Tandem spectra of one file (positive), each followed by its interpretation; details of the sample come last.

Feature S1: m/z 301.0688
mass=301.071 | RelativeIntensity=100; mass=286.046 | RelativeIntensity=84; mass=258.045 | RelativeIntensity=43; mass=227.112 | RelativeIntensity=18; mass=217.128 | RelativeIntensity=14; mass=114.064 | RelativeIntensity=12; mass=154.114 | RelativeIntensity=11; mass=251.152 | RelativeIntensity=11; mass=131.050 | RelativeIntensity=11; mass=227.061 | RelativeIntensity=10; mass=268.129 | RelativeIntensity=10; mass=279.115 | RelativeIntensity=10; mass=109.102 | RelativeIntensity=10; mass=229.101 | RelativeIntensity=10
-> Tentative composition C16H13O6+. Observed at 4.6 min.

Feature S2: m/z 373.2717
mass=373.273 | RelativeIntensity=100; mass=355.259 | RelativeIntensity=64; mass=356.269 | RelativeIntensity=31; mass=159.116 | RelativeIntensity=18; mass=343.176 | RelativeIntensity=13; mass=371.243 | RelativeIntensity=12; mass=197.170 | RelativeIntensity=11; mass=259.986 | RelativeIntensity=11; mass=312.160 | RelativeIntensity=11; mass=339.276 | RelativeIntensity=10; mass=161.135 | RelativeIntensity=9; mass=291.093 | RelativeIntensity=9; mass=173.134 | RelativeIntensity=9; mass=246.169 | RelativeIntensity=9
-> Tentative composition C24H37O3+. Observed at 4.4 min.

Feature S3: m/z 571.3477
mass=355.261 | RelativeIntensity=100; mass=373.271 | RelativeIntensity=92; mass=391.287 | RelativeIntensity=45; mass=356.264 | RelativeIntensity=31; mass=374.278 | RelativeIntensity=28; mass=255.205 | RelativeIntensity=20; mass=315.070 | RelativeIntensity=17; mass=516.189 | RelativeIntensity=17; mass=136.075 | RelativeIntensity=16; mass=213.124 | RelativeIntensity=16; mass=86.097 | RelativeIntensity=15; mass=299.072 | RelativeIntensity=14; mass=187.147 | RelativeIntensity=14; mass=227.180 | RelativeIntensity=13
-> Neutral losses: C6H12O6 to 391.287. Small ions: 86.097 C5H12N+. Observed at 4.6 min.

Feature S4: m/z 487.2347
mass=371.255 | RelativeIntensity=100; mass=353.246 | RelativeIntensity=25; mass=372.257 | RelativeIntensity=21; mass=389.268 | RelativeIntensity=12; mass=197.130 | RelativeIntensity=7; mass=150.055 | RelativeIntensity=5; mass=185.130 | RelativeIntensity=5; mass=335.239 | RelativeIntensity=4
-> Tentative composition C24H39O8S+. This scan alone may not settle the call. Much of the strong signal is not assigned to this ion. Observed at 4.7 min.

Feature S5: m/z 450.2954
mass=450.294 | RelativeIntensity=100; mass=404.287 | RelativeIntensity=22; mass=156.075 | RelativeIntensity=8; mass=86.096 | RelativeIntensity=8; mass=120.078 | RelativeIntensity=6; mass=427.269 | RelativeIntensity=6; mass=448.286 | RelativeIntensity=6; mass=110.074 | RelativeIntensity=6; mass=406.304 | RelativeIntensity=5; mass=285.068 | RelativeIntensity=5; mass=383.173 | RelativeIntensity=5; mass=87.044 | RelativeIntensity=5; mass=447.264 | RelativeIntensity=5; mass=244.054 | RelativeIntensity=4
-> Tentative composition C24H40N3O5+. This scan alone may not settle the call. Observed at 4.2 min.

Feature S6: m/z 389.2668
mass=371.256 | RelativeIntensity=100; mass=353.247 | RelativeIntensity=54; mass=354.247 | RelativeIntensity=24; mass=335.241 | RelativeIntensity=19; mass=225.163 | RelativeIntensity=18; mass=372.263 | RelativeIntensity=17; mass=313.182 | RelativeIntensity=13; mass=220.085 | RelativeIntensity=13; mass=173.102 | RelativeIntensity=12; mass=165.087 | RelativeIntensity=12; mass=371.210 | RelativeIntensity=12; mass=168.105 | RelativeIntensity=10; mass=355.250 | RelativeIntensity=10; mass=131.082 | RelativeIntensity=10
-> Tentative composition C24H37O4+. Likely class: Steroids and steroid derivatives. (p = 0.86). Observed at 4.2 min.
Fragment ions: 371.256 C24H35O3+ (loss of H2O) | 353.247 C24H33O2+ (loss of 2 H2O) | 225.163 C17H21+ (loss of C7H16O4)
Possible structures for C24H36O4 [M+H]+ (probability): 0.10 3,12-Diketocholanic acid, CC(CCC(=O)O)C1CCC2C3CCC4CC(=O)CCC4(C)C3CC(=O)C12C | 0.06 3beta-Hydroxy-11-oxo-5beta-chol-8-en-24-oic Acid, CC(CCC(=O)O)C1CCC2C3=C(C(=O)CC21C)C1(C)CCC(O)CC1CC3 | 0.03 7alpha-hydroxy-3-oxochol-4-en-24-oate, CC(CCC(=O)O)C1CCC2C3C(O)CC4=CC(=O)CCC4(C)C3CCC12C | 0.81 not listed

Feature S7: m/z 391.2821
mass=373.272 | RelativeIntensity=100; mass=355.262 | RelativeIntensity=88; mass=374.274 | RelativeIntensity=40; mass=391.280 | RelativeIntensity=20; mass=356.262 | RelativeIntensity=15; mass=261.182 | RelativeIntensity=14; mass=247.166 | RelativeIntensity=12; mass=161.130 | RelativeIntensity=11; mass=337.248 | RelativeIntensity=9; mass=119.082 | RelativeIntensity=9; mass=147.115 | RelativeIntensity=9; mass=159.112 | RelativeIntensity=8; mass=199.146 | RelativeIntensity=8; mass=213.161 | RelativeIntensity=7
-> Composition C24H39O4+; not identified further. This scan alone may not settle the call. (p = 0.97). Observed at 4.8 min.
Fragment ions: 391.280 C24H39O4+ (precursor) | 373.272 C24H37O3+ (loss of H2O) | 355.262 C24H35O2+ (loss of 2 H2O) | 199.146 C15H19+ (loss of C9H20O4) | 147.115 C11H15+
Possible structures for C24H38O4 [M+H]+ (probability): 0.06 3a,7k-chenodeoxy-cholic-acid, CC(CCC(=O)O)C1CCC2C3C(=O)CC4CC(O)CCC4(C)C3CCC12C | 0.03 7alpha-hydroxy-3-oxo-5beta-cholan-24-oate, CC(CCC(=O)O)C1CCC2C3C(O)CC4CC(=O)CCC4(C)C3CCC12C | 0.03 12alpha-hydroxy-3-oxo-5beta-cholan-24-oate, CC(CCC(=O)O)C1CCC2C3CCC4CC(=O)CCC4(C)C3CC(O)C12C | 0.88 not listed

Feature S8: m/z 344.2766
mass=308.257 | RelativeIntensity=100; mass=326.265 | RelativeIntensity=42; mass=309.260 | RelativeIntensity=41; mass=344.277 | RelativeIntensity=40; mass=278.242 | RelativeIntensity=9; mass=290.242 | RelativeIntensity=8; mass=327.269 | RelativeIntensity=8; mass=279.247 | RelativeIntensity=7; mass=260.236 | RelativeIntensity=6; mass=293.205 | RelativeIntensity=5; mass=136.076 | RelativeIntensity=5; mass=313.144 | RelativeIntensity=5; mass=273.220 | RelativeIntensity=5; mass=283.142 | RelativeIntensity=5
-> Composition C19H38NO4+; not identified further. This scan alone may not settle the call. (p = 0.92). Observed at 4.7 min.
Fragment ions: 344.277 C19H38NO4+ (precursor) | 308.257 C19H34NO2+ (loss of 2 H2O) | 273.220 C19H29O+ (loss of H9NO3) | 260.236 C18H30N+ (loss of CH8O4) | 136.076 C8H10NO+

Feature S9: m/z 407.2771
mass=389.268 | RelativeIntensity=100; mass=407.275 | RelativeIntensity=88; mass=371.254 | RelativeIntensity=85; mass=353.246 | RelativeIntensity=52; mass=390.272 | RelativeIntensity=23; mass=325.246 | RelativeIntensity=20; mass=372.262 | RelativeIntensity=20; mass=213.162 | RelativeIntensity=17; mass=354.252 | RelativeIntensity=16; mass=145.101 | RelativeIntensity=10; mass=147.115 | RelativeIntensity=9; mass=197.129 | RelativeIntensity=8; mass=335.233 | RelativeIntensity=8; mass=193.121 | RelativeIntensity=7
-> Likely 3-alpha-7-beta-12-keto, CC(CCC(=O)O)C1CCC2C3C(O)CC4CC(O)CCC4(C)C3CC(=O)C12C or a close isomer (C24H38O5, [M+H]+). Likely class: Steroids and steroid derivatives. (p = 0.76). Observed at 4.7 min.
Fragment ions: 407.275 C24H39O5+ (precursor) | 389.268 C24H37O4+ (loss of H2O) | 371.254 C24H35O3+ (loss of 2 H2O) | 353.246 C24H33O2+ (loss of 3 H2O) | 335.233 C24H31O+ (loss of H8O4) | 213.162 C16H21+ (loss of C8H18O5) | 193.121 C12H17O2+ | 147.115 C11H15+ | 145.101 C11H13+
Possible structures for C24H38O5 [M+H]+ (probability): 0.18 3-alpha-7-beta-12-keto, CC(CCC(=O)O)C1CCC2C3C(O)CC4CC(O)CCC4(C)C3CC(=O)C12C | 0.09 CC(CCC(=O)O)C1CCC2C3C(=O)CC4CC(O)CCC4(C)C3C(O)CC12C | 0.08 3alpha,12beta-Dihydroxy-11-oxo-5beta-cholan-24-oic Acid, CC(CCC(=O)O)C1CCC2C3CCC4CC(O)CCC4(C)C3C(=O)C(O)C12C | 0.03 CC(CCC(=O)O)C1CC(=O)C2C3CCC4CC(O)CCC4(C)C3CC(O)C12C | 0.62 not listed

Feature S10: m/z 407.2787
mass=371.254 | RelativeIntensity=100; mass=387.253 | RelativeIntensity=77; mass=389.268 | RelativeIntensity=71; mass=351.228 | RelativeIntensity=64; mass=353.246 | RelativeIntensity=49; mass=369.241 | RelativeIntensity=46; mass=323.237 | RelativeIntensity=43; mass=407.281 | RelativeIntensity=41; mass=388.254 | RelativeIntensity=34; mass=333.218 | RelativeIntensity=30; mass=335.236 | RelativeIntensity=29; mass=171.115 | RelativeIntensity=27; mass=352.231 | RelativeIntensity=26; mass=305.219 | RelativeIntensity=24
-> Likely 3-alpha-7-beta-12-keto, CC(CCC(=O)O)C1CCC2C3C(O)CC4CC(O)CCC4(C)C3CC(=O)C12C or a close isomer (C24H38O5, [M+H]+). Observed at 4.8 min.

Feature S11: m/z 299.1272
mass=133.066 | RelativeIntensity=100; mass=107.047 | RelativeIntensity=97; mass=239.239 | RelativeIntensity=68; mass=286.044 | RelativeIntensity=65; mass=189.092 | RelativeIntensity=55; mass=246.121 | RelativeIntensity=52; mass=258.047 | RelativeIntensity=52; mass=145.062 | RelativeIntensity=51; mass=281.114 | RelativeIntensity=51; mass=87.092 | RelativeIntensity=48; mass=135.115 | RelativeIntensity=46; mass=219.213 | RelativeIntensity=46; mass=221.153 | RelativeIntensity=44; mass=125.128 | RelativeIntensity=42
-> Neutral losses: H2O to 281.114. Small ions: 87.092 C4H11N2+. Observed at 4.5 min.

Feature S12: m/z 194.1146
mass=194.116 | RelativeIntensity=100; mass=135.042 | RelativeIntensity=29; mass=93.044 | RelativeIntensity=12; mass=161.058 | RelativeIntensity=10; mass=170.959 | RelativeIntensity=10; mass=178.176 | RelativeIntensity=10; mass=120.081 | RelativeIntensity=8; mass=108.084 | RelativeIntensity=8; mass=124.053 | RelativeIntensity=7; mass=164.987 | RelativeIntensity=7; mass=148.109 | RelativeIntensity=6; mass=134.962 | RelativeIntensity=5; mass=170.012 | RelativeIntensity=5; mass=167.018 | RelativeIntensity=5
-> Neutral losses: CH2O2 to 148.109, C3H9N to 135.042. Observed at 4.8 min.

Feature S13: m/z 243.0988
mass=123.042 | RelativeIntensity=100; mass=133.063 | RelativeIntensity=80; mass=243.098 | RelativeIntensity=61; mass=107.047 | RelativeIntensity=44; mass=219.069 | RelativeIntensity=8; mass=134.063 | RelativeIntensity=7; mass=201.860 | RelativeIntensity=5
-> Formula candidates: C10H15N2O5+ (56% of fragment height). Observed at 4.4 min.

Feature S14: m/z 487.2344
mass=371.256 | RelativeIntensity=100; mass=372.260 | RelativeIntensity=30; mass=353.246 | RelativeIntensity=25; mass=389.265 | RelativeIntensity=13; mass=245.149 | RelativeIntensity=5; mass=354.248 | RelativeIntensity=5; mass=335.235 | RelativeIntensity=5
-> Tentative composition C24H39O8S+. This scan alone may not settle the call. Much of the strong signal is not assigned to this ion. Observed at 4.7 min.

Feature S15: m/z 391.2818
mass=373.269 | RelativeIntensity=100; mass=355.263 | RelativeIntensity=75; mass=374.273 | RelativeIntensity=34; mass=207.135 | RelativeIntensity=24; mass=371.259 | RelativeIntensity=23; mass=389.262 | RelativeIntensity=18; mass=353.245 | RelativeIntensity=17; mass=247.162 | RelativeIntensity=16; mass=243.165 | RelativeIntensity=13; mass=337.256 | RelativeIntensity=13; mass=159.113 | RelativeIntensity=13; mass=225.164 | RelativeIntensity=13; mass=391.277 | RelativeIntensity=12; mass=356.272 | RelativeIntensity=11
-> Composition C24H39O4+; not identified further. Observed at 4.9 min.

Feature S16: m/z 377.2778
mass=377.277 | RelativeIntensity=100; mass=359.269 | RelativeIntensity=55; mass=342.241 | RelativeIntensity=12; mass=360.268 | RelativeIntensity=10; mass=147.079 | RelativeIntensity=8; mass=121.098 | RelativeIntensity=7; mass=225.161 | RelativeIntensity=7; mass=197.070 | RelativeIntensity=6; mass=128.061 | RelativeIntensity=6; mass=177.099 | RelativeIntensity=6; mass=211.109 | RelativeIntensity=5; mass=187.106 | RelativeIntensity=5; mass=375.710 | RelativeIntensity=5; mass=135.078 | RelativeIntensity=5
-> Ion C22H37N2O3+, likely [M+H]+ of C22H36N2O3; structure open. This scan alone may not settle the call. (p = 0.72). Observed at 4.7 min.
Fragment ions: 377.277 C22H37N2O3+ (precursor) | 359.269 C22H35N2O2+ (loss of H2O) | 342.241 C22H32NO2+ (loss of H2O + NH3) | 225.161 C12H21N2O2+ (loss of C10H16O) | 211.109 C10H15N2O3+ (loss of C12H22) | 187.106 C8H15N2O3+ (loss of C14H22) | 147.079 C10H11O+ | 135.078 C4H11N2O3+ | 121.098 C4H13N2O2+

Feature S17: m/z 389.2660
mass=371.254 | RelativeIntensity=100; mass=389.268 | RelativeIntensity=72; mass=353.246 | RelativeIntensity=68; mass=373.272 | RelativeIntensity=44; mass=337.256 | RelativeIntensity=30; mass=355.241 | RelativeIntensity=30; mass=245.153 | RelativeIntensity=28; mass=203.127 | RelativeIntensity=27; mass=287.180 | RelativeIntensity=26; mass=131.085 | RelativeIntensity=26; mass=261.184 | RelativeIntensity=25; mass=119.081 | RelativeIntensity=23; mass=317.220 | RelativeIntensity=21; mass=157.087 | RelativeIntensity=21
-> Tentative composition C24H37O4+. This scan alone may not settle the call. Observed at 4.7 min.

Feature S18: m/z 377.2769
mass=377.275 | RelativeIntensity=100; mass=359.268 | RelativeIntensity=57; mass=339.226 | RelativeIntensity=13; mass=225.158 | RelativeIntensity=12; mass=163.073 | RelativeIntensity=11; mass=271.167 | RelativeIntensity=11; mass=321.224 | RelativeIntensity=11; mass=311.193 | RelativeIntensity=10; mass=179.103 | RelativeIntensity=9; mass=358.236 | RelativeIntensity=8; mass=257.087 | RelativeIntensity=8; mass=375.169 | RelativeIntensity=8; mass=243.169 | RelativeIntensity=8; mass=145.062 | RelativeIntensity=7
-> Tentative composition C22H37N2O3+. This scan alone may not settle the call. Observed at 4.6 min.

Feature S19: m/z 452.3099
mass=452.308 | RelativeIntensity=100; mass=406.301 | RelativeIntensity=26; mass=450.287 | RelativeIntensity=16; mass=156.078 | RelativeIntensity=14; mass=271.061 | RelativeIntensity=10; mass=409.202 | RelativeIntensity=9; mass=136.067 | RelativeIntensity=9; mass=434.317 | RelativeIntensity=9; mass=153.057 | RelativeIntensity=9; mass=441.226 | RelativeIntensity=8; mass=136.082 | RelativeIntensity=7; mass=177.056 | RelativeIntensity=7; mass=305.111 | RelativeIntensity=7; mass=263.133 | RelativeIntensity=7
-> Composition C24H42N3O5+; not identified further. This scan alone may not settle the call. Observed at 4.3 min.

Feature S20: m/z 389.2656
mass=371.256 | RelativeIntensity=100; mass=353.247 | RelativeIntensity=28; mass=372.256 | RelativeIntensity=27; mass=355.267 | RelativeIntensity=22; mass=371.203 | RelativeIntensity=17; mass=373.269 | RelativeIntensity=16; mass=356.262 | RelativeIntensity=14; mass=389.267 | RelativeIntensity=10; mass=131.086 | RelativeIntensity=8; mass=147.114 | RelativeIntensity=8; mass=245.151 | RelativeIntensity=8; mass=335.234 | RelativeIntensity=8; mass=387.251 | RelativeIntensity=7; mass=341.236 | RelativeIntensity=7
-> Ion C24H37O4+, likely [M+H]+ of C24H36O4; structure open. This scan alone may not settle the call. (p = 0.72). Observed at 4.7 min.
Fragment ions: 389.267 C24H37O4+ (precursor) | 371.256 C24H35O3+ (loss of H2O) | 353.247 C24H33O2+ (loss of 2 H2O) | 335.234 C24H31O+ (loss of 3 H2O) | 245.151 C16H21O2+ (loss of C8H16O2) | 131.086 C10H11+
Possible structures for C24H36O4 [M+H]+ (probability): 0.22 3,12-Diketocholanic acid, CC(CCC(=O)O)C1CCC2C3CCC4CC(=O)CCC4(C)C3CC(=O)C12C | 0.13 3beta-Hydroxy-11-oxo-5beta-chol-8-en-24-oic Acid, CC(CCC(=O)O)C1CCC2C3=C(C(=O)CC21C)C1(C)CCC(O)CC1CC3 | 0.06 3alpha-Hydroxy-15-oxo-5beta-chol-8-en-24-oic Acid, CC(CCC(=O)O)C1CC(=O)C2C3=C(CCC21C)C1(C)CCC(O)CC1CC3 | 0.59 not listed

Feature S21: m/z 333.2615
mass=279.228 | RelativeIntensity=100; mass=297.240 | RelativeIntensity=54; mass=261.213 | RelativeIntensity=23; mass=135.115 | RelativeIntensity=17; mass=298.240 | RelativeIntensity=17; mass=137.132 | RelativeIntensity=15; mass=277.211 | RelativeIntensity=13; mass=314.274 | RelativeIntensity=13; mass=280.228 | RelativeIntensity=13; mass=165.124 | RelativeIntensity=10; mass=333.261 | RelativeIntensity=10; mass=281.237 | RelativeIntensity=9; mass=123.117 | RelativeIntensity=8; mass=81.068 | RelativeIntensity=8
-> Composition C18H37O5+; not identified further. This scan alone may not settle the call. Observed at 4.8 min.

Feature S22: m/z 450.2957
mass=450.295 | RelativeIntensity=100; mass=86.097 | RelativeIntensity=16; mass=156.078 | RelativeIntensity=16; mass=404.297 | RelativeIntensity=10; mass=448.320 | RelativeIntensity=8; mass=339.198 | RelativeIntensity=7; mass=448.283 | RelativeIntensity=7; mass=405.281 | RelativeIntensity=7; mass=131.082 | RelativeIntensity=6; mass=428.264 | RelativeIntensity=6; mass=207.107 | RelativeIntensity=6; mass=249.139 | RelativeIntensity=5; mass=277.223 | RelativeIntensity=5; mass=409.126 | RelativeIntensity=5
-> Tentative composition C24H40N3O5+. This scan alone may not settle the call. (p = 0.84). Observed at 4.2 min.
Fragment ions: 450.295 C24H40N3O5+ (precursor) | 339.198 C22H27O3+ (loss of C2H13N3O2) | 131.082 C5H11N2O2+ | 86.097 C5H12N+

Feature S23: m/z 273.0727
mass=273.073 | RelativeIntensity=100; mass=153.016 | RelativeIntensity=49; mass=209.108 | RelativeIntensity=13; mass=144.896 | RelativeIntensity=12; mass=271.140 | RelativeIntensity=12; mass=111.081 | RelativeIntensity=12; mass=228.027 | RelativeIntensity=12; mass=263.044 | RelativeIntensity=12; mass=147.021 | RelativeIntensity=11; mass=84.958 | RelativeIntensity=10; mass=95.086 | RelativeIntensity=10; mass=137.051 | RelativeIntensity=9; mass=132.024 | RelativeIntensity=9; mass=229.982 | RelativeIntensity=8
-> Composition C15H13O5+; not identified further. This scan alone may not settle the call. Observed at 4.3 min.

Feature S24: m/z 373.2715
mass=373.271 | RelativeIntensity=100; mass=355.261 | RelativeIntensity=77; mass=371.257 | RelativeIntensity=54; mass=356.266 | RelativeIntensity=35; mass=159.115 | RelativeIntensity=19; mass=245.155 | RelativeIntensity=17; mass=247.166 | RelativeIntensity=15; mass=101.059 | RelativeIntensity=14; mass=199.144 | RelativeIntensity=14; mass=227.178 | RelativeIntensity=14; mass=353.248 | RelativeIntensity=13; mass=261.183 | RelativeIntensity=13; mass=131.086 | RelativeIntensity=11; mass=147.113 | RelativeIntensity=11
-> Tentative composition C24H37O3+. Observed at 4.7 min.

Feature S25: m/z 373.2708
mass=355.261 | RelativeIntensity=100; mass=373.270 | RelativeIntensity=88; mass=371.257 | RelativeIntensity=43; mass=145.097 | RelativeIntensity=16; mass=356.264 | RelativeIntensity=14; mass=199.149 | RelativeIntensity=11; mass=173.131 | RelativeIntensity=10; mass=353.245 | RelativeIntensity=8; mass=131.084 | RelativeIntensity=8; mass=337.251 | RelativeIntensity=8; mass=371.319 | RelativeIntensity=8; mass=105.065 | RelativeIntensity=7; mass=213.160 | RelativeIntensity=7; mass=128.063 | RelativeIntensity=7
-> Likely cholic acid, CC(CCC(=O)O)C1CCC2C3C(O)CC4CC(O)CCC4(C)C3CC(O)C12C or a close isomer (C24H40O5, [M+H-2H2O]+). Likely class: Steroids and steroid derivatives. This scan alone may not settle the call. (p = 0.86). Observed at 4.7 min.
Fragment ions: 373.270 C24H37O3+ (precursor) | 355.261 C24H35O2+ (loss of H2O) | 337.251 C24H33O+ (loss of 2 H2O) | 199.149 C15H19+ (loss of C9H18O3) | 173.131 C13H17+ | 131.084 C10H11+
Possible structures for C24H40O5 [M+H-2H2O]+ (probability): 0.15 cholic acid, CC(CCC(=O)O)C1CCC2C3C(O)CC4CC(O)CCC4(C)C3CC(O)C12C | 0.05 CC(CCC(=O)O)C1CC2C3C(O)CC4CC(O)CCC4(C)C3CC(O)C2(C)C1 | 0.03 3alpha,12alpha,15alpha-Trihydroxy-5beta-cholan-24-oic Acid, CC(CCC(=O)O)C1CC(O)C2C3CCC4CC(O)CCC4(C)C3CC(O)C12C | 0.03 1,3,12-Trihydroxycholan-24-oic acid, CC(CCC(=O)O)C1CCC2C3CCC4CC(O)CC(O)C4(C)C3CC(O)C12C | 0.74 not listed

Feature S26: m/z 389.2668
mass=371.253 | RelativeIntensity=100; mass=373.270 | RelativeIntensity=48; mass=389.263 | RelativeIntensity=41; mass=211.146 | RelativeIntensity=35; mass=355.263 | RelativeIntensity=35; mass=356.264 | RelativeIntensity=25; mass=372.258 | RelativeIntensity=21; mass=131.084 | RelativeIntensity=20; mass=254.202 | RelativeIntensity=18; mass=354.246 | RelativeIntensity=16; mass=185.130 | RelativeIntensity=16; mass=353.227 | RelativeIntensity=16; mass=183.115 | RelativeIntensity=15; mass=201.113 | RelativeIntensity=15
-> Composition C24H37O4+; not identified further. This scan alone may not settle the call. Observed at 4.7 min.

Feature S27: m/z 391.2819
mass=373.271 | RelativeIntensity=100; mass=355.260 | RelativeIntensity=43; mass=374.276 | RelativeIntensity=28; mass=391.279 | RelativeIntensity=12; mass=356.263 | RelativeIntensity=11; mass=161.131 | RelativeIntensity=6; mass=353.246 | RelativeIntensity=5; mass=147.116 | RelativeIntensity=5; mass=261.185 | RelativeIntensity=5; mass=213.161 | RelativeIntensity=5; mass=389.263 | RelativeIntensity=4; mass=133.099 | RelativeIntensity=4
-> Tentatively cholic acid, CC(CCC(=O)O)C1CCC2C3C(O)CC4CC(O)CCC4(C)C3CC(O)C12C or a related isomer (C24H40O5, [M+H-H2O]+). Likely class: Steroids and steroid derivatives. (p = 0.59). Observed at 4.9 min.
Fragment ions: 373.271 C24H37O3+ (loss of H2O) | 355.260 C24H35O2+ (loss of 2 H2O) | 261.185 C17H25O2+ (loss of C7H14O2) | 213.161 C16H21+ (loss of C8H18O4) | 161.131 C12H17+ | 147.116 C11H15+
Possible structures (probability): 0.06 3beta-Hydroxy-11-oxo-5beta-cholan-24-oic Acid, CC(CCC(=O)O)C1CCC2C3CCC4CC(O)CCC4(C)C3C(=O)CC12C as [M+H]+ | 0.04 cholic acid, CC(CCC(=O)O)C1CCC2C3C(O)CC4CC(O)CCC4(C)C3CC(O)C12C as [M+H-H2O]+ | 0.04 3a,7k-chenodeoxy-cholic-acid, CC(CCC(=O)O)C1CCC2C3C(=O)CC4CC(O)CCC4(C)C3CCC12C as [M+H]+ | 0.86 not listed

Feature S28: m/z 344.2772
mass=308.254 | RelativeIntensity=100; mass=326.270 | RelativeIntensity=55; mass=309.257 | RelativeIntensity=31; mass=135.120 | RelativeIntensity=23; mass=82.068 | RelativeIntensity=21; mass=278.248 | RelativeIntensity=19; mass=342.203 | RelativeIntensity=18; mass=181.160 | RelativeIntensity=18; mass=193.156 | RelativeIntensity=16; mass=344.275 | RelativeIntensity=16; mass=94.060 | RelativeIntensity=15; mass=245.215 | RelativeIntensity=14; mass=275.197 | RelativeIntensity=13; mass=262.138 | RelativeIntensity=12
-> Composition C19H38NO4+; not identified further. This scan alone may not settle the call. Observed at 4.6 min.

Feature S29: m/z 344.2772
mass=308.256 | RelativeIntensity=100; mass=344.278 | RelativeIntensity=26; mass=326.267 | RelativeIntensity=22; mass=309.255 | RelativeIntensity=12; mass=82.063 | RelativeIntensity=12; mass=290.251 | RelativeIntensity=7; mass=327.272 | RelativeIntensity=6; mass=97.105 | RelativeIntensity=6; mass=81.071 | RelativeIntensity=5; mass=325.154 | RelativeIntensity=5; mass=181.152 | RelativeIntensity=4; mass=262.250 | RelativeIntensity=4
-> Composition C19H38NO4+; not identified further. This scan alone may not settle the call. (p = 0.92). Observed at 4.6 min.
Fragment ions: 344.278 C19H38NO4+ (precursor) | 326.267 C19H36NO3+ (loss of H2O) | 308.256 C19H34NO2+ (loss of 2 H2O) | 262.250 C18H32N+ (loss of CH6O4) | 81.071 C6H9+

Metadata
Organism: Mus musculus
Mass spectrometer: maXis
Preparation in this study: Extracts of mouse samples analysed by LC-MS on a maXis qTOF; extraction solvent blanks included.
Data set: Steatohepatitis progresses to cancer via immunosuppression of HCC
Keywords: HCC, NAFLD, NASH
